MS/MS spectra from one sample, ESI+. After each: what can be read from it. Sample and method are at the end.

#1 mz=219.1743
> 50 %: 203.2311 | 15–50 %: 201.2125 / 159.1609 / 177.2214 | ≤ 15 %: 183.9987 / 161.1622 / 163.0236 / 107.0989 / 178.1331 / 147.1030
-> Ion formula probably C15H23O+. This scan alone may not settle the call. Much of the strong signal is not assigned to this ion. Retention time: 877 s.

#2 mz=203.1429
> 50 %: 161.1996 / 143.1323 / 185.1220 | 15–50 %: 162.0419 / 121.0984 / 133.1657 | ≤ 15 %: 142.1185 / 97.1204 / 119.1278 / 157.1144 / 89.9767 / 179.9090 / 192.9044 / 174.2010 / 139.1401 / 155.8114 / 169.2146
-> Ion formula probably C14H19O+. This scan alone may not settle the call. Much of the strong signal is not assigned to this ion. Retention time: 883 s.

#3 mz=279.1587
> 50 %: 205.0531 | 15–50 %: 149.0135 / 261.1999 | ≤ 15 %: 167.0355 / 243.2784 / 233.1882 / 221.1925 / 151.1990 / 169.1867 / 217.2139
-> Ion formula C16H23O4+; adduct and structure open. This scan alone may not settle the call. Much of the strong signal is not assigned to this ion. Retention time: 887 s.

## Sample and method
Source: Homo sapiens
Mass spectrometer: LTQ Orbitrap Velos
Run details: time: 72 h; treatment: Ebola virus infection; extract: chloroform/methanol lipid phase (MPLEx); material: hepatocarcinoma cell line cells; method: lipidomics LC-MS/MS positive mode, LTQ Orbitrap Velos
Data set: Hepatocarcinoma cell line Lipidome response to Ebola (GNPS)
Keywords: omics, lipidomics, Ebola
